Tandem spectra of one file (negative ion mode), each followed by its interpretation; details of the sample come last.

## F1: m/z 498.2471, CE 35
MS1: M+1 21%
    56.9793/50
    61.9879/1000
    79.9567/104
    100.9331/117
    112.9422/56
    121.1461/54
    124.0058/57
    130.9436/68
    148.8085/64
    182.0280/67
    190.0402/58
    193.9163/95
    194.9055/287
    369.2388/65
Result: Ion formula probably C26H35F3NO5-. This ion alone may not settle the call. Estimated probability 0.76. Elutes at 9.9 min.

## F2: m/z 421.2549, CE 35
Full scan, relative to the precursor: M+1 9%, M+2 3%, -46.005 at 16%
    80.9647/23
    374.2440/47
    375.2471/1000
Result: Ion formula C22H34N3O5-; adduct and structure open. What was isolated is the M+1 isotope of that ion. Elutes at 9.8 min.

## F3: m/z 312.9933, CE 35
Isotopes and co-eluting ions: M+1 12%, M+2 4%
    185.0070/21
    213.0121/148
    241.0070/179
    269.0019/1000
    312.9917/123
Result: C14H5N2O5S-; most likely C14H6N2O5S as [M-H]-. No structure assigned. Estimated probability 0.72. Elutes at 9.9 min.

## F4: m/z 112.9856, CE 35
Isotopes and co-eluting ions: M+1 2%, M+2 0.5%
    68.9953/1000 <CF3- loss of CO2>
    84.9901/50 <CF3O- loss of CO>
    102.8845/34
    112.9849/88 <C2F3O2- precursor>
Result: [M-H]- of C2HF3O2; best candidate, uncertain: Trifluoroacetic acid, O=C(O)C(F)(F)F. Estimated probability 0.60. Elutes at 9.8 min.
Ranked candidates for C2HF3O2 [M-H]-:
  Trifluoroacetic acid, O=C(O)C(F)(F)F: 0.60
  2,2-difluoro-2-hydroxyacetyl fluoride, O=C(F)C(O)(F)F: 0.12
  fluoro 2,2-difluoroacetate, O=C(OF)C(F)F: 0.03
  something else: 0.25

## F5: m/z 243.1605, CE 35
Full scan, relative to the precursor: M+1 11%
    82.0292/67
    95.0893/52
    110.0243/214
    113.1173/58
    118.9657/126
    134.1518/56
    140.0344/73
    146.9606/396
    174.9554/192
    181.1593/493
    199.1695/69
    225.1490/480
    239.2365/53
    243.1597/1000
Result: Likely Brassylic acid, O=C(O)CCCCCCCCCCCC(=O)O or a close isomer (C13H24O4, [M-H]-). Elutes at 9.8 min.

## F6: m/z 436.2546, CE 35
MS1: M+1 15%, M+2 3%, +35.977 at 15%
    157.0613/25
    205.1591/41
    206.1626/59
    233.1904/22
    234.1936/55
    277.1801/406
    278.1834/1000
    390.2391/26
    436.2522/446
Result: C23H35N2O6-; most likely C23H36N2O6 as [M-H]-. No structure assigned. Class: Carboxylic acids and derivatives. What was isolated is the M+1 isotope of that ion. Estimated probability 0.89. Elutes at 9.9 min.

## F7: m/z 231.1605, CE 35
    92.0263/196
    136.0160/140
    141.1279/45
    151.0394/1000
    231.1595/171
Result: Ion formula probably C12H23O4-. Some main peaks are unassigned, so the spectrum may be mixed. The spectrum may be mixed. Elutes at 9.8 min.

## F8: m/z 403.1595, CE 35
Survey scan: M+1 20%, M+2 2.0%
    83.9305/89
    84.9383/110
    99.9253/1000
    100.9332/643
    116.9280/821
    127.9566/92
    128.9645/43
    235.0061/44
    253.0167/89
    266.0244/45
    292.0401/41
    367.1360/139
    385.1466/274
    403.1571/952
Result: Probably not a sample metabolite as such: iron adduct ion, FeC18H34NO3Cl-. Estimated probability 0.53. Elutes at 9.9 min.

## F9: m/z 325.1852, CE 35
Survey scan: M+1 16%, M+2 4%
    170.0036/10
    183.0114/346 <C8H7O3S->
    184.0194/38 <C8H8O3S-•>
    197.0269/15 <C9H9O3S->
    198.0348/8
    325.1832/1000 <C18H29O3S- precursor>
Result: [M-H]- of C18H30O3S; a weak lead is 4-dodecan-6-ylbenzenesulfonic acid, CCCCCCC(CCCCC)c1ccc(S(=O)(=O)O)cc1 or something close to it. Class: Benzene and substituted derivatives. Estimated probability 0.52. Elutes at 9.9 min.
Ranked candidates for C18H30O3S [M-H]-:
  4-dodecan-3-ylbenzenesulfonic acid, CCCCCCCCCC(CC)c1ccc(S(=O)(=O)O)cc1: 0.30
  4-dodecan-2-ylbenzenesulfonic acid, CCCCCCCCCCC(C)c1ccc(S(=O)(=O)O)cc1: 0.09
  4-dodecan-6-ylbenzenesulfonic acid, CCCCCCC(CCCCC)c1ccc(S(=O)(=O)O)cc1: 0.03
  4-(4,6,8-trimethylnonan-3-yl)benzenesulfonic acid, CCC(c1ccc(S(=O)(=O)O)cc1)C(C)CC(C)CC(C)C: 0.03
  something else: 0.55

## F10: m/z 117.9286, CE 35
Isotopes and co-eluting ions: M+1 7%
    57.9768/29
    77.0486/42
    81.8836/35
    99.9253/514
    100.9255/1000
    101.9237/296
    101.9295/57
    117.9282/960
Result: Likely inorganic or metal-containing ion. This scan alone may not settle the call. Estimated probability 0.78. Elutes at 9.9 min.

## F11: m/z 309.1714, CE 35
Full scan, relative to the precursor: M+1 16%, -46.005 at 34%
    80.9646/133
    90.9854/141
    96.9598/188
    99.0084/174 <C4H3O3->
    151.0394/109 <C8H7O3->
    152.0836/490 <C9H12O2-•>
    162.1042/113 <C11H14O-•>
    209.1540/641 <C13H21O2->
    219.1744/94 <C15H23O- loss of C2H2O4>
    237.1486/72 <C14H21O3- loss of C3H4O2>
    265.1800/119 <C16H25O3- loss of CO2>
    277.1797/171
    291.1963/76
    309.1708/1000 <C17H25O5- precursor>
Result: Ion formula probably C17H25O5-. Estimated probability 0.74. Elutes at 9.8 min.

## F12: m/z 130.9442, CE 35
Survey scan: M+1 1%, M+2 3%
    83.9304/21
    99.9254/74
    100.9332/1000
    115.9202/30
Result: Likely inorganic or metal-containing ion. Estimated probability 0.80. Elutes at 9.9 min.

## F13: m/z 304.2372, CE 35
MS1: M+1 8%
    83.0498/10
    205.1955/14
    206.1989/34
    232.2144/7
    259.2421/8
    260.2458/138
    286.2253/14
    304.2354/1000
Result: Ion formula C20H31O2-; adduct and structure open. What was isolated is the M+1 isotope of that ion. Elutes at 9.8 min.

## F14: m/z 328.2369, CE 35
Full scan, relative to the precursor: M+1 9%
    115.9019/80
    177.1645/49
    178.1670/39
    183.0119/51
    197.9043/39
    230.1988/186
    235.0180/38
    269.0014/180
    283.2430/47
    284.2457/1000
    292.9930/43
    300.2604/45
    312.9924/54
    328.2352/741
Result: Ion formula C22H31O2-; adduct and structure open. What was isolated is the M+1 isotope of that ion. Elutes at 9.9 min.

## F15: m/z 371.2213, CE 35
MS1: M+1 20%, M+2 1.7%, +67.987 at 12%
    205.1956/28
    259.2424/96 <C19H31->
    303.2320/1000 <C20H31O2- loss of CHNaO2>
    371.2193/269 <C21H32NaO4- precursor>
Result: Probably FA 20:4, C20H32O2, as [M-H+HCOONa]-. This ion alone may not settle the call. Estimated probability 0.87. Elutes at 9.9 min.

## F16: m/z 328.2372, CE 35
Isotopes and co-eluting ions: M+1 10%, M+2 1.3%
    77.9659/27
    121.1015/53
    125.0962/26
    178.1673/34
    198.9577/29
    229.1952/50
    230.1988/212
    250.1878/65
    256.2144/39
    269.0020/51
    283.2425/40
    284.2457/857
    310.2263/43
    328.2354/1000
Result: Ion formula C22H31O2-; adduct and structure open. What was isolated is the M+1 isotope of that ion. Elutes at 9.8 min.

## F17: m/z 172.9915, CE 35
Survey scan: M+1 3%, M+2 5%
    79.9569/107
    93.0341/1000 <C6H5O- loss of SO3>
    128.8775/25
    172.9907/288 <C6H5O4S- precursor>
Result: Likely Phenylsulfate, O=S(=O)(O)Oc1ccccc1 or a close isomer (C6H6O4S, [M-H]-). Class: Organic sulfuric acids and derivatives. Estimated probability 0.70. Elutes at 9.9 min.
Ranked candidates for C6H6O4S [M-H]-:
  Phenylsulfate, O=S(=O)(O)Oc1ccccc1: 0.44
  O-phenolsulfonic acid, O=S(=O)(O)c1ccccc1O: 0.03
  something else: 0.53

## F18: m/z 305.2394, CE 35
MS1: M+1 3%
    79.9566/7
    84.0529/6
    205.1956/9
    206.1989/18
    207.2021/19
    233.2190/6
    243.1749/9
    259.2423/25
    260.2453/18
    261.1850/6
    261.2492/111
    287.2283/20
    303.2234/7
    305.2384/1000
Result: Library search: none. Formula: undetermined. Neutral losses: H2O to 287.2283, CO2 to 261.2492. Elutes at 9.9 min.

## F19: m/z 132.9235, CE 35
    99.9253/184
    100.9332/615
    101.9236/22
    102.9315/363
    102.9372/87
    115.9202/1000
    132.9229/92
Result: Likely inorganic or metal-containing ion. Estimated probability 0.80. Elutes at 9.8 min.

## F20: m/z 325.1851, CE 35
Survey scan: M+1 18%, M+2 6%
    134.0604/17
    164.0714/10
    170.0036/9
    183.0115/342 <C8H7O3S->
    184.0193/36 <C8H8O3S-•>
    197.0268/23 <C9H9O3S->
    198.0348/8
    325.1833/1000 <C18H29O3S- precursor>
Result: [M-H]- of C18H30O3S; a weak lead is 4-dodecan-6-ylbenzenesulfonic acid, CCCCCCC(CCCCC)c1ccc(S(=O)(=O)O)cc1 or something close to it. Class: Benzene and substituted derivatives. Estimated probability 0.52. Elutes at 9.8 min.
Ranked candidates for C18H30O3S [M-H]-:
  4-dodecan-3-ylbenzenesulfonic acid, CCCCCCCCCC(CC)c1ccc(S(=O)(=O)O)cc1: 0.30
  4-dodecan-2-ylbenzenesulfonic acid, CCCCCCCCCCC(C)c1ccc(S(=O)(=O)O)cc1: 0.09
  4-dodecan-6-ylbenzenesulfonic acid, CCCCCCC(CCCCC)c1ccc(S(=O)(=O)O)cc1: 0.03
  4-(4,6,8-trimethylnonan-3-yl)benzenesulfonic acid, CCC(c1ccc(S(=O)(=O)O)cc1)C(C)CC(C)CC(C)C: 0.03
  something else: 0.55

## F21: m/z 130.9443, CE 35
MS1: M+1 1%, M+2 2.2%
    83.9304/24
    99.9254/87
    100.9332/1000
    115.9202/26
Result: Likely inorganic or metal-containing ion. Estimated probability 0.80. Elutes at 9.8 min.

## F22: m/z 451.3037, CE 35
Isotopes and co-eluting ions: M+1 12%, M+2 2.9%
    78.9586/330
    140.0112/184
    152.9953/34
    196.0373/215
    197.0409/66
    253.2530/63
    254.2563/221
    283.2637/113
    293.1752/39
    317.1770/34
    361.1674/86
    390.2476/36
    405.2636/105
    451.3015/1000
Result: Probably LPE O-17:1, C22H46NO6P, as [M-H]-. What was isolated is the M+1 isotope of that ion. Estimated probability 0.76. Elutes at 9.9 min.

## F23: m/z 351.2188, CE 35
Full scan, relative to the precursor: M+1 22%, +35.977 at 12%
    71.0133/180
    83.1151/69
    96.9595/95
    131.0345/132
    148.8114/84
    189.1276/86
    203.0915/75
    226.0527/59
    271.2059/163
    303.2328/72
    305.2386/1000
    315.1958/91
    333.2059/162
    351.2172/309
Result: C20H31O5-; most likely C20H32O5 as [M-H]-. No structure assigned. Elutes at 9.8 min.

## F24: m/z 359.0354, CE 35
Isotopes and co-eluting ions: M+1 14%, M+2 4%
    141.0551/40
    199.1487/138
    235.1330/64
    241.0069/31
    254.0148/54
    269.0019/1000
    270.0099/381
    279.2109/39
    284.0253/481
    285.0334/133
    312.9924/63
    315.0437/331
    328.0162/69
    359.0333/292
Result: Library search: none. Formula candidates: C16H11N2O6S- (79% of fragment height). Neutral losses: CO2 to 315.0437, C2H2O3 to 285.0334. Elutes at 9.8 min.

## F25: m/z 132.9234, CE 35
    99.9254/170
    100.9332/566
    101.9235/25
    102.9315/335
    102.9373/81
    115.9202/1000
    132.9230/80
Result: Likely inorganic or metal-containing ion. Estimated probability 0.80. Elutes at 9.9 min.

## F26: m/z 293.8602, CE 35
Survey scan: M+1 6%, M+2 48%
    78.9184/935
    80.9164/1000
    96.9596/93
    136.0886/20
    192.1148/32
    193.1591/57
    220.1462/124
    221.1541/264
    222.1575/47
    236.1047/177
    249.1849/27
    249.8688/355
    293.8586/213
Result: Ion formula probably C7H4Br2NO2-. What was isolated is the M+2 isotope of that ion. Elutes at 9.9 min.

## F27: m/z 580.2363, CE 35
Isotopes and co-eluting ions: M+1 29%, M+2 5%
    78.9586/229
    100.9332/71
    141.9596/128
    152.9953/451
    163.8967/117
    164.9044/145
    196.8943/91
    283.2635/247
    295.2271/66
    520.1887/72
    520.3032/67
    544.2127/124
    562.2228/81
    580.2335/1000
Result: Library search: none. Formula: undetermined. Neutral losses: H2O to 562.2228, 2 H2O to 544.2127. Elutes at 9.9 min.

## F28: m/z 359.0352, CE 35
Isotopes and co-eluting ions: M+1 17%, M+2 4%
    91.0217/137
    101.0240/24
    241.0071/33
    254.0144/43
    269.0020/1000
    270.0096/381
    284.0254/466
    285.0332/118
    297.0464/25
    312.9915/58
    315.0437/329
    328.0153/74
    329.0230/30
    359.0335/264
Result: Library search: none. Formula candidates: C16H11N2O6S- (90% of fragment height). If right, neutral C16H12N2O6S, [M-H]-. Under C16H11N2O6S-: peaks explained: 315.0437 C15H11N2O4S-, 285.0332 C14H9N2O3S-. Neutral losses: CO2 to 315.0437, C2H2O3 to 285.0332. Elutes at 9.9 min.

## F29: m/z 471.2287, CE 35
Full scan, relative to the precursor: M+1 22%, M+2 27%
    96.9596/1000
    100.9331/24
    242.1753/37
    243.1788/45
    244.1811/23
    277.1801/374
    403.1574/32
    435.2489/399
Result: Ion formula probably C23H36ClN2O6-. Elutes at 9.9 min.

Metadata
Species: Homo sapiens
Acquired on: Thermo Fusion Tribrid Orbitrap
Clinical group: non-IBD control
Material: colon biopsy
Treatment: none (non-IBD control)
Run details: sample source: Biopsy; chromatography: Reversed phase; ACQUITY UPLC CSH C18 (100 x 1 mm, 1.7 um); factor: Control
Data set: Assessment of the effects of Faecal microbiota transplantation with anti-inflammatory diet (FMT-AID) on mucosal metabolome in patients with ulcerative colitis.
